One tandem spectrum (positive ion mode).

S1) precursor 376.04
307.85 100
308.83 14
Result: Best ion formula, uncertain: C15H17Cl3N3O2+. This scan alone may not settle the call. It comes off at 2640 s. CE 35.

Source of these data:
Study organism: Lotus japonicus
MS platform: LTQ-FT (Thermo Fisher Scientific)
Run details: tissue: stem; ecotype: MG-20; organism: Lotus japonicus
Project: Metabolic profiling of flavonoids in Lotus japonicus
